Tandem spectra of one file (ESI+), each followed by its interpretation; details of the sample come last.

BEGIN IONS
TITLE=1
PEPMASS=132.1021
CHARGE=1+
86.0966 100 C5H12N+ (CH2O2 lost)
69.0701 27 C5H9+ (CH5NO2 lost)
55.9346 20
72.9373 5
90.9479 4
58.0653 3
57.0575 3
91.9557 3
56.9424 2
END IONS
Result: Tentatively Isoleucine, CCC(C)C(N)C(=O)O or a related isomer (C6H13NO2, [M+H]+). Class: Carboxylic acids and derivatives. Observed at 3.8 min.
Candidates for C6H13NO2 [M+H]+, with the chance of each: Isoleucine, CCC(C)C(N)C(=O)O: 0.60; Leucine, CC(C)CC(N)C(=O)O: 0.06; none of these: 0.34

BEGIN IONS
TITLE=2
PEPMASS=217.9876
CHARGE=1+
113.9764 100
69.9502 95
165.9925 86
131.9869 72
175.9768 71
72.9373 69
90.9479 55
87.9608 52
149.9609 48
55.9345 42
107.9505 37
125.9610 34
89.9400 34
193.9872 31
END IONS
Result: Reads as inorganic or metal-containing ion. Observed at 3.8 min.

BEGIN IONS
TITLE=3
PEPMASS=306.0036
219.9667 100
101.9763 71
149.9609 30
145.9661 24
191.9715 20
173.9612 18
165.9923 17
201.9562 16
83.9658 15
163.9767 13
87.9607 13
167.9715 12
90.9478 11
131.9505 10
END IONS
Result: Reads as inorganic or metal-containing ion. Observed at 3.8 min.

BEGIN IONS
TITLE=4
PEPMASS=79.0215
63.9979 100
79.0214 50 C2H7OS+ (precursor)
61.0108 16 C2H5S+ (H2O lost)
62.0187 6
62.9901 5 CH3OS+ (CH4 lost)
END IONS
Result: [M+H]+ of C2H6OS: Dimethyl sulfoxide, C[S+](C)[O-]. Observed at 3.8 min.
Candidates for C2H6OS [M+H]+, with the chance of each: Dimethyl sulfoxide, C[S+](C)[O-]: 0.90; none of these: 0.10

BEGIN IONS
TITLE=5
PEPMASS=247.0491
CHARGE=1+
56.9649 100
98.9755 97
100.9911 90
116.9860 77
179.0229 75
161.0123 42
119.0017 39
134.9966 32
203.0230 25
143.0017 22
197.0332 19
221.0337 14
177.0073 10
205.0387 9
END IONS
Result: Reads as calcium adduct ion (CaC8H15O6+). Observed at 3.9 min.

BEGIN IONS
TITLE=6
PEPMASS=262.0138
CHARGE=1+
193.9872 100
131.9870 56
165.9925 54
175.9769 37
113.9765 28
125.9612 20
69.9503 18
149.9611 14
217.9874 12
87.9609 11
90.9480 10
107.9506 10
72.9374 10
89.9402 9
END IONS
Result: Reads as inorganic or metal-containing ion. Observed at 3.9 min.

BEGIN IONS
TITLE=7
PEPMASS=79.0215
63.9979 100
79.0214 48 C2H7OS+ (precursor)
61.0108 15 C2H5S+ (H2O lost)
62.0186 6
62.9901 4
END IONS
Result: [M+H]+ of C2H6OS: Dimethyl sulfoxide, C[S+](C)[O-]. Observed at 3.9 min.
Candidates for C2H6OS [M+H]+, with the chance of each: Dimethyl sulfoxide, C[S+](C)[O-]: 0.90; none of these: 0.10

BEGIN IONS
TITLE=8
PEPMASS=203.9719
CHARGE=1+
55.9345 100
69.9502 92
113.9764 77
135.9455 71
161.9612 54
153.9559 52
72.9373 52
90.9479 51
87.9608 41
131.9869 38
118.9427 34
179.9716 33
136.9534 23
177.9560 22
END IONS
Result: Reads as inorganic or metal-containing ion. Observed at 3.9 min.

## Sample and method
MS platform: Orbitrap ID-X
Preparation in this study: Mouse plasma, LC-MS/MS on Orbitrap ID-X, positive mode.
Method: positive mode, Orbitrap ID-X
Run type: pooled QC
Dataset: Snake Metabolomics bothrops Daboia
